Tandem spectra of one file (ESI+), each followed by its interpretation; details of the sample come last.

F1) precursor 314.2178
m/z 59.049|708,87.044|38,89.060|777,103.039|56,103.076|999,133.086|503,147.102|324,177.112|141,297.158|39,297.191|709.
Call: Likely hexaethylene glycol monomethyl ether, COCCOCCOCCOCCOCCOCCO (C13H28O7, [M+NH4]+). Class: Organooxygen compounds. Confidence 0.78. Retention time: 196 s.
Annotated peaks: 59.049: C3H7O+; 89.060: C4H9O2+; 103.039: C4H7O3+; 103.076: C5H11O2+; 133.086: C6H13O3+ loss of C7H19NO4; 147.102: C7H15O3+ loss of C6H17NO4; 297.191: C13H29O7+ loss of NH3
Possible structures for C13H28O7 [M+NH4]+ (probability): 78% hexaethylene glycol monomethyl ether, COCCOCCOCCOCCOCCOCCO; 22% something else

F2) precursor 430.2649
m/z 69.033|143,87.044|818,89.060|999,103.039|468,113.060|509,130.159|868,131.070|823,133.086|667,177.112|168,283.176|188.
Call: Tentative formulas, best first: C18H40NO10+ 0.67. Assuming C18H40NO10+: peaks explained: 283.176 C12H27O7+, 177.112 C8H17O4+, 133.086 C6H13O3+, 131.070 C6H11O3+, 113.060 C6H9O2+, 103.039 C4H7O3+, 89.060 C4H9O2+, 87.044 C4H7O2+, 69.033 C4H5O+. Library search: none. Retention time: 195 s.

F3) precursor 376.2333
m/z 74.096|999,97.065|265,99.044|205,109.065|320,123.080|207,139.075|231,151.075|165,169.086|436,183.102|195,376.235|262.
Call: Ion formula probably C18H34NO7+. Confidence 0.76. Retention time: 215 s.
Annotated peaks: 97.065: C6H9O+; 99.044: C5H7O2+; 109.065: C7H9O+; 123.080: C8H11O+; 139.075: C8H11O2+; 151.075: C9H11O2+; 169.086: C9H13O3+; 183.102: C10H15O3+ loss of C8H19NO4; 376.235: C18H34NO7+ precursor

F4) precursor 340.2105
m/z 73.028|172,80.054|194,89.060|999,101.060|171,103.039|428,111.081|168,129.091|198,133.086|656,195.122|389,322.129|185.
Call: Small ions: 133.086 C6H13O3+, 129.091 C7H13O2+, 111.081 C7H11O+, 103.039 C4H7O3+, 101.060 C5H9O2+, 89.060 C4H9O2+, 73.028 C3H5O2+. No formula scored well. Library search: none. Retention time: 226 s.

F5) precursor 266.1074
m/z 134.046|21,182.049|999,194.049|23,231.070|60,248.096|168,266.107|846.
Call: Likely CSc1nc(NCC=C(C)CO)c2[nH]cnc2n1 (C11H15N5OS, [M+H]+). Confidence 0.80. Retention time: 224 s.
Annotated peaks: 182.049: C6H8N5S+ loss of C5H8O; 231.070: C11H11N4S+ loss of H2O + NH3; 248.096: C11H14N5S+ loss of H2O; 266.107: C11H16N5OS+ precursor
Possible structures for C11H15N5OS [M+H]+ (probability): 80% CSc1nc(NCC=C(C)CO)c2[nH]cnc2n1; 20% something else

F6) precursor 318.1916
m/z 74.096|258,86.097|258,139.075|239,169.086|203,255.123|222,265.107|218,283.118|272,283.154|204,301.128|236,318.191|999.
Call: Ion formula C15H28NO6+; adduct and structure open. This scan alone may not settle the call. Confidence 0.97. Retention time: 210 s.
Annotated peaks: 139.075: C8H11O2+ loss of C7H17NO4; 169.086: C9H13O3+ loss of C6H15NO3; 255.123: C13H19O5+ loss of C2H9NO; 283.154: C15H23O5+ loss of H2O + NH3; 318.191: C15H28NO6+ precursor

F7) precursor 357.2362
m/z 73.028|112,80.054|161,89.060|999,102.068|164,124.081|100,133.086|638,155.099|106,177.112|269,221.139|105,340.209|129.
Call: Neutral losses: NH3 to 340.209. Small ions: 133.086 C6H13O3+, 89.060 C4H9O2+, 73.028 C3H5O2+. No formula scored well. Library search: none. Retention time: 224 s.

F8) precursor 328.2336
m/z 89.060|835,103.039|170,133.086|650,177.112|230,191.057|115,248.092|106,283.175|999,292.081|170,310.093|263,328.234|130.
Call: [M+NH4]+ of C14H30O7; best candidate, uncertain: CCOCCOCCOCCOCCOCCOCCO. Class: Organooxygen compounds. Confidence 0.58. Retention time: 172 s.
Annotated peaks: 89.060: C4H9O2+; 103.039: C4H7O3+; 133.086: C6H13O3+ loss of C8H21NO4; 177.112: C8H17O4+ loss of C6H17NO3; 283.175: C12H27O7+ loss of C2H7N; 328.234: C14H34NO7+ precursor
Possible structures for C14H30O7 [M+NH4]+ (probability): 58% CCOCCOCCOCCOCCOCCOCCO; 42% something else

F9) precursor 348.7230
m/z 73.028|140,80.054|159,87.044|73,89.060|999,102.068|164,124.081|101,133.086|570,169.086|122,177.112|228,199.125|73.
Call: Small ions: 133.086 C6H13O3+, 89.060 C4H9O2+, 87.044 C4H7O2+, 73.028 C3H5O2+. No formula scored well. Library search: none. Retention time: 225 s.

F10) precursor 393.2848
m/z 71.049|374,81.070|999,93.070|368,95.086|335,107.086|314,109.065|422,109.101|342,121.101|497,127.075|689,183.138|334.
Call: Tentative formulas, best first: C20H41O7+ 0.80. If right, neutral C20H40O7, [M+H]+. Assuming C20H41O7+: fragments: 183.138 C11H19O2+, 127.075 C7H11O2+, 121.101 C9H13+, 109.101 C8H13+, 109.065 C7H9O+, 107.086 C8H11+, 95.086 C7H11+, 93.070 C7H9+, 81.070 C6H9+, 71.049 C4H7O+. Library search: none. Retention time: 210 s.

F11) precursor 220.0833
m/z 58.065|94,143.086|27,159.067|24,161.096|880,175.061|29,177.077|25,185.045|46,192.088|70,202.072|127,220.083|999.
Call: Ion formula C9H10N5O2+; adduct and structure open. Retention time: 184 s.

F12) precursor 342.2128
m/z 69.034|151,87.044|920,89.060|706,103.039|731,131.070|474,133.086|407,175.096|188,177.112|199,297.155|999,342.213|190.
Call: Tentatively CCOC(=O)COCCOCCOCCOCCOCCO or a related isomer (C14H28O8, [M+NH4]+). Confidence 0.51. Retention time: 174 s.
Annotated peaks: 69.034: C4H5O+; 87.044: C4H7O2+; 89.060: C4H9O2+; 103.039: C4H7O3+; 131.070: C6H11O3+; 133.086: C6H13O3+; 175.096: C8H15O4+ loss of C6H17NO4; 177.112: C8H17O4+ loss of C6H15NO4; 297.155: C12H25O8+ loss of C2H7N; 342.213: C14H32NO8+ precursor
Possible structures for C14H28O8 [M+NH4]+ (probability): 42% CCOC(=O)COCCOCCOCCOCCOCCO; 58% something else

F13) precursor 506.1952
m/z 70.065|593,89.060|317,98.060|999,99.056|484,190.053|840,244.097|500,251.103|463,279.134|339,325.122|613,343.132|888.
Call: Small ions: 99.056 C4H7N2O+, 98.060 C5H8NO+, 89.060 C4H9O2+, 70.065 C4H8N+. No formula scored well. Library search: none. Retention time: 172 s.

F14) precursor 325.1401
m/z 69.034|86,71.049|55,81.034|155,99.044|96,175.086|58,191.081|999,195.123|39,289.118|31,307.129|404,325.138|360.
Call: Likely Quinoxalinedione + 2Methyl +, Cc1cc2[nH]c(=O)c(=O)n(CC(O)C(O)C(O)CO)c2cc1C (C15H20N2O6, [M+H]+). Class: Diazanaphthalenes. Confidence 0.84. Retention time: 194 s.
Annotated peaks: 69.034: C4H5O+; 71.049: C4H7O+; 81.034: C5H5O+; 99.044: C5H7O2+; 191.081: C10H11N2O2+ loss of C5H10O4; 307.129: C15H19N2O5+ loss of H2O; 325.138: C15H21N2O6+ precursor
Possible structures for C15H20N2O6 [M+H]+ (probability): 84% Quinoxalinedione + 2Methyl +, Cc1cc2[nH]c(=O)c(=O)n(CC(O)C(O)C(O)CO)c2cc1C; 16% something else

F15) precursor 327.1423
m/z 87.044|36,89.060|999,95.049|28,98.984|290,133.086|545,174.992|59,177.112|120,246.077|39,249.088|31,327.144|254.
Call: Ion C14H24NaO7+, likely [M+Na]+ of C14H24O7; structure open. This scan alone may not settle the call. Confidence 0.71. Retention time: 177 s.
Annotated peaks: 89.060: C4H9O2+; 133.086: C6H13O3+ loss of C8H11NaO4; 177.112: C8H17O4+ loss of C6H7NaO3; 327.144: C14H24NaO7+ precursor

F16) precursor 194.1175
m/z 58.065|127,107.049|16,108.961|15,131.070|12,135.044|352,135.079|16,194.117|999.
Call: Tentatively (4-carboxyphenyl)methyl-trimethylazanium, C[N+](C)(C)Cc1ccc(C(=O)O)cc1 or a related isomer (C11H16NO2, [M]+). Confidence 0.52. Retention time: 181 s.
Annotated peaks: 58.065: C3H8N+ loss of C8H8O2; 107.049: C7H7O+ loss of C4H9NO; 135.044: C8H7O2+ loss of C3H9N; 194.117: C11H16NO2+ precursor
Possible structures for C11H16NO2 [M]+ (probability): 35% (4-carboxyphenyl)methyl-trimethylazanium, C[N+](C)(C)Cc1ccc(C(=O)O)cc1; 6% (3-carboxyphenyl)methyl-trimethylazanium, C[N+](C)(C)Cc1cccc(C(=O)O)c1; 59% something else

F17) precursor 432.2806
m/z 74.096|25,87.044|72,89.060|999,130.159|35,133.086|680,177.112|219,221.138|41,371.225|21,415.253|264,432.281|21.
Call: Likely Nonaethylene glycol, OCCOCCOCCOCCOCCOCCOCCOCCOCCO (C18H38O10, [M+NH4]+). Confidence 0.88. Retention time: 201 s.
Annotated peaks: 87.044: C4H7O2+; 89.060: C4H9O2+; 133.086: C6H13O3+; 177.112: C8H17O4+; 221.138: C10H21O5+; 415.253: C18H39O10+ loss of NH3; 432.281: C18H42NO10+ precursor
Possible structures for C18H38O10 [M+NH4]+ (probability): 88% Nonaethylene glycol, OCCOCCOCCOCCOCCOCCOCCOCCOCCO; 12% something else

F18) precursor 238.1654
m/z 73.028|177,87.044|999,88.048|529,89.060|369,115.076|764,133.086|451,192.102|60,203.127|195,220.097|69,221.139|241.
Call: [M+NH4]+ of C10H20O5; best candidate, uncertain: 15-Crown-5, C1COCCOCCOCCOCCO1. Confidence 0.59. Retention time: 187 s.
Annotated peaks: 73.028: C3H5O2+ loss of C7H19NO3; 87.044: C4H7O2+ loss of C6H17NO3; 89.060: C4H9O2+ loss of C6H15NO3; 115.076: C6H11O2+ loss of C4H13NO3; 133.086: C6H13O3+ loss of C4H11NO2; 203.127: C10H19O4+ loss of H2O + NH3; 221.139: C10H21O5+ loss of NH3
Possible structures (probability): 59% 15-Crown-5, C1COCCOCCOCCOCCO1 as [M+NH4]+; 7% 2-[2-[2-(2-ethenoxyethoxy)ethoxy]ethoxy]ethanol, C=COCCOCCOCCOCCO as [M+NH4]+; 4% 2-[2-[2-[2-(2-aminoethoxy)ethoxy]ethoxy]ethoxy]ethanol, NCCOCCOCCOCCOCCO as [M+H]+; 30% something else

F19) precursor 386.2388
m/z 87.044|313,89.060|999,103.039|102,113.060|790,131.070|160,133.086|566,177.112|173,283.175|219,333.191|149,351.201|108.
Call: Ion C16H36NO9+, likely [M+NH4]+ of C16H32O9; structure open. Confidence 0.89. Retention time: 185 s.
Annotated peaks: 87.044: C4H7O2+; 89.060: C4H9O2+; 103.039: C4H7O3+; 113.060: C6H9O2+; 131.070: C6H11O3+; 133.086: C6H13O3+; 177.112: C8H17O4+; 283.175: C12H27O7+ loss of C4H9NO2; 333.191: C16H29O7+ loss of 2 H2O + NH3; 351.201: C16H31O8+ loss of H2O + NH3
Possible structures for C16H32O9 [M+NH4]+ (probability): 13% COC(=O)CCOCCOCCOCCOCCOCCOCCO; 87% something else

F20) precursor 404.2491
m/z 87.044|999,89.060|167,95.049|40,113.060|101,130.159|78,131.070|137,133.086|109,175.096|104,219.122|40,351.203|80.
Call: Ion formula probably C16H38NO10+. This ion alone may not settle the call. Confidence 0.80. Retention time: 181 s.
Annotated peaks: 87.044: C4H7O2+; 89.060: C4H9O2+; 95.049: C6H7O+; 113.060: C6H9O2+; 130.159: C8H20N+; 131.070: C6H11O3+; 133.086: C6H13O3+; 175.096: C8H15O4+; 351.203: C16H31O8+ loss of 2 H2O + NH3

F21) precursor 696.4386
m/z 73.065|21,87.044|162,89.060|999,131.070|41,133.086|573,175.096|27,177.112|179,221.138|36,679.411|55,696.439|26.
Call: Likely HO-PEG15-OH, OCCOCCOCCOCCOCCOCCOCCOCCOCCOCCOCCOCCOCCOCCOCCO (C30H62O16, [M+NH4]+). Class: Organooxygen compounds. Confidence 0.89. Retention time: 225 s.
Annotated peaks: 87.044: C4H7O2+; 89.060: C4H9O2+; 131.070: C6H11O3+; 133.086: C6H13O3+; 177.112: C8H17O4+; 679.411: C30H63O16+ loss of NH3; 696.439: C30H66NO16+ precursor
Possible structures for C30H62O16 [M+NH4]+ (probability): 89% HO-PEG15-OH, OCCOCCOCCOCCOCCOCCOCCOCCOCCOCCOCCOCCOCCOCCOCCO; 11% something else

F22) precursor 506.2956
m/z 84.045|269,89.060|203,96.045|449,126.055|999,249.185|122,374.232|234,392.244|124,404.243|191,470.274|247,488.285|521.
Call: Neutral losses: H2O to 488.285, 2 H2O to 470.274. Tentative formulas, best first: C24H44NO10+ 0.81. Assuming C24H44NO10+: fragments: 488.285 C24H42NO9+, 470.274 C24H40NO8+, 404.243 C23H34NO5+, 392.244 C22H34NO5+, 374.232 C22H32NO4+, 249.185 C16H25O2+, 126.055 C6H8NO2+, 96.045 C5H6NO+, 89.060 C4H9O2+, 84.045 C4H6NO+. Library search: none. Retention time: 191 s.

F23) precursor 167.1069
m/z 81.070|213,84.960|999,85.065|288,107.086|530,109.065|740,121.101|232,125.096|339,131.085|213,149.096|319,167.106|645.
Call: Ion C10H15O2+, likely [M+H]+ of C10H14O2; structure open. Confidence 0.82. Retention time: 169 s.
Annotated peaks: 81.070: C6H9+ loss of C4H6O2; 85.065: C5H9O+ loss of C5H6O; 107.086: C8H11+ loss of C2H4O2; 109.065: C7H9O+ loss of C3H6O; 121.101: C9H13+ loss of CH2O2; 125.096: C8H13O+ loss of C2H2O; 131.085: C10H11+ loss of 2 H2O; 149.096: C10H13O+ loss of H2O; 167.106: C10H15O2+ precursor

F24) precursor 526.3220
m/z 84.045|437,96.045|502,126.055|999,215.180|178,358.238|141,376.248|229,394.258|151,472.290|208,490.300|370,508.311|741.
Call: Ion formula probably C24H48NO11+. Confidence 0.65. Retention time: 184 s.
Annotated peaks: 84.045: C4H6NO+; 96.045: C5H6NO+; 126.055: C6H8NO2+; 215.180: C16H23+; 376.248: C22H34NO4+ loss of C2H14O7; 394.258: C22H36NO5+ loss of C2H12O6; 472.290: C24H42NO8+ loss of 3 H2O; 490.300: C24H44NO9+ loss of 2 H2O; 508.311: C24H46NO10+ loss of H2O

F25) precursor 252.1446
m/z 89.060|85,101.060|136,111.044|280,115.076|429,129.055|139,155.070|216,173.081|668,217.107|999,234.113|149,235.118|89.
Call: Tentatively 6-[2-(2-hydroxyethoxy)ethoxy]-6-oxohexanoic acid, O=C(O)CCCCC(=O)OCCOCCO or a related isomer (C10H18O6, [M+NH4]+). Confidence 0.51. Retention time: 193 s.
Annotated peaks: 89.060: C4H9O2+ loss of C6H13NO4; 101.060: C5H9O2+ loss of C5H13NO4; 111.044: C6H7O2+ loss of C4H15NO4; 115.076: C6H11O2+ loss of C4H11NO4; 129.055: C6H9O3+ loss of C4H13NO3; 155.070: C8H11O3+ loss of C2H11NO3; 173.081: C8H13O4+ loss of C2H9NO2; 217.107: C10H17O5+ loss of H2O + NH3; 235.118: C10H19O6+ loss of NH3
Possible structures for C10H18O6 [M+NH4]+ (probability): 27% 6-[2-(2-hydroxyethoxy)ethoxy]-6-oxohexanoic acid, O=C(O)CCCCC(=O)OCCOCCO; 14% bis(2-hydroxyethyl) hexanedioate, O=C(CCCCC(=O)OCCO)OCCO; 59% something else

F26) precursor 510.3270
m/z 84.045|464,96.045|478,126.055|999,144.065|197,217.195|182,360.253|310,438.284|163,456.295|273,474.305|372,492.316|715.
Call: Ion C24H48NO10+, likely [M+H]+ of C24H47NO10; structure open. Confidence 0.79. Retention time: 214 s.
Annotated peaks: 84.045: C4H6NO+; 96.045: C5H6NO+; 126.055: C6H8NO2+; 144.065: C6H10NO3+; 217.195: C16H25+; 360.253: C22H34NO3+ loss of C2H14O7; 438.284: C24H40NO6+ loss of H8O4; 456.295: C24H42NO7+ loss of 3 H2O; 474.305: C24H44NO8+ loss of 2 H2O; 492.316: C24H46NO9+ loss of H2O

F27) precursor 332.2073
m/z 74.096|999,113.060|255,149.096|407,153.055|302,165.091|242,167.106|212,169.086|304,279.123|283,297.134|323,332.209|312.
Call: Ion formula C16H30NO6+; adduct and structure open. This scan alone may not settle the call. Confidence 0.95. Retention time: 203 s.
Annotated peaks: 113.060: C6H9O2+; 149.096: C10H13O+ loss of C6H17NO5; 153.055: C8H9O3+ loss of C8H21NO3; 165.091: C10H13O2+ loss of C6H17NO4; 167.106: C10H15O2+ loss of C6H15NO4; 169.086: C9H13O3+ loss of C7H17NO3; 332.209: C16H30NO6+ precursor

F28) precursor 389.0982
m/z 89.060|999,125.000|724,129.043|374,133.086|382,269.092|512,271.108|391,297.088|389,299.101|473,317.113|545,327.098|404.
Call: Ion formula probably C18H17N2O8+. This ion alone may not settle the call. Confidence 0.88. Retention time: 214 s.
Annotated peaks: 89.060: C4H9O2+; 269.092: C15H13N2O3+ loss of C3H4O5; 271.108: C15H15N2O3+ loss of C3H2O5; 297.088: C16H13N2O4+ loss of C2H4O4; 317.113: C16H17N2O5+ loss of C2O3; 327.098: C17H15N2O5+ loss of CH2O3

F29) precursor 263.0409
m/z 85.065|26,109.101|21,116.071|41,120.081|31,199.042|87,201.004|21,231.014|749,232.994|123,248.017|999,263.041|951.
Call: Ion C10H15O4S2+, likely [M+H]+ of C10H14O4S2; structure open. Confidence 0.74. Retention time: 211 s.
Annotated peaks: 199.042: C9H11O3S+ loss of CH4OS; 231.014: C9H11O3S2+ loss of CH4O; 232.994: C8H9O4S2+ loss of C2H6; 248.017: C9H12O4S2+•; 263.041: C10H15O4S2+ precursor

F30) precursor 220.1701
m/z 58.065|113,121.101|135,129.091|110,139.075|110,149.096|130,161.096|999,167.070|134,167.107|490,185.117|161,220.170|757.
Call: Ion formula probably C14H22NO+. Confidence 0.73. Retention time: 186 s.
Annotated peaks: 58.065: C3H8N+ loss of C11H14O; 121.101: C9H13+ loss of C5H9NO; 149.096: C10H13O+ loss of C4H9N; 161.096: C11H13O+ loss of C3H9N; 220.170: C14H22NO+ precursor

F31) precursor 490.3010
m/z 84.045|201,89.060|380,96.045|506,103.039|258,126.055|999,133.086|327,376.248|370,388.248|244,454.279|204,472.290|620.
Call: Neutral losses: H2O to 472.290, 2 H2O to 454.279. Tentative formulas, best first: C24H44NO9+ 0.75. If right, neutral C24H43NO9, [M+H]+. Assuming C24H44NO9+: peaks explained: 472.290 C24H42NO8+, 454.279 C24H40NO7+, 388.248 C23H34NO4+, 376.248 C22H34NO4+, 133.086 C6H13O3+, 126.055 C6H8NO2+, 103.039 C4H7O3+, 96.045 C5H6NO+, 89.060 C4H9O2+, 84.045 C4H6NO+. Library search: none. Retention time: 220 s.

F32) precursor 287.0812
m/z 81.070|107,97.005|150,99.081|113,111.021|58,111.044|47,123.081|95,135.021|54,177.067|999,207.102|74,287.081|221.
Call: Likely CCC1(COP(C)(=O)OC)COP(C)(=O)OC1 (C9H20O6P2, [M+H]+). Class: Organooxygen compounds. Confidence 0.74. Retention time: 188 s.
Annotated peaks: 81.070: C6H9+; 97.005: CH6O3P+ loss of C8H15O3P; 99.081: C6H11O+ loss of C3H10O5P2; 111.021: C2H8O3P+ loss of C7H13O3P; 111.044: C6H7O2+ loss of C3H14O4P2; 123.081: C8H11O+ loss of CH10O5P2; 135.021: C4H8O3P+ loss of C5H13O3P; 177.067: C7H14O3P+ loss of C2H7O3P; 287.081: C9H21O6P2+ precursor
Possible structures for C9H20O6P2 [M+H]+ (probability): 74% CCC1(COP(C)(=O)OC)COP(C)(=O)OC1; 26% something else

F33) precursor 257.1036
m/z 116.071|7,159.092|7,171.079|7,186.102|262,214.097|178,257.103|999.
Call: Likely Lumiflavin, Cc1cc2nc3c(O)nc(=O)nc-3n(C)c2cc1C (C13H12N4O2, [M+H]+). Class: Pteridines and derivatives. Confidence 0.82. Retention time: 221 s.
Annotated peaks: 186.102: C11H12N3+ loss of C2HNO2; 214.097: C12H12N3O+ loss of HNCO; 257.103: C13H13N4O2+ precursor
Possible structures for C13H12N4O2 [M+H]+ (probability): 82% Lumiflavin, Cc1cc2nc3c(O)nc(=O)nc-3n(C)c2cc1C; 18% something else

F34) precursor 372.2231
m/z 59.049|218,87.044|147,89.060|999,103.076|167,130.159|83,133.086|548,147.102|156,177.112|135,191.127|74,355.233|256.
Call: Ion C15H34NO9+, likely [M+NH4]+ of C15H30O9; structure open. Class: Carboxylic acids and derivatives. This scan alone may not settle the call. Confidence 0.90. Retention time: 211 s.
Annotated peaks: 59.049: C3H7O+; 87.044: C4H7O2+; 89.060: C4H9O2+; 103.076: C5H11O2+; 133.086: C6H13O3+; 147.102: C7H15O3+; 177.112: C8H17O4+ loss of C7H17NO5; 191.127: C9H19O4+ loss of C6H15NO5
Possible structures for C15H30O9 [M+NH4]+ (probability): 20% O=COCCOCCOCCOCCOCCOCCOCCO (in silico); 5% O=C(O)CCOCCOCCOCCOCCOCCOCCO; 75% something else

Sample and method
Species named by the depositors: Cyanobacteria
Acquired on: Q Exactive
Study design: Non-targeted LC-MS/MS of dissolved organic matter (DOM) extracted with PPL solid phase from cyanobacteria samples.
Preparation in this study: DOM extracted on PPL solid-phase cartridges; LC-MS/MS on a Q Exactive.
Material: dissolved organic matter PPL extract
Extract: PPL solid phase extraction
Study: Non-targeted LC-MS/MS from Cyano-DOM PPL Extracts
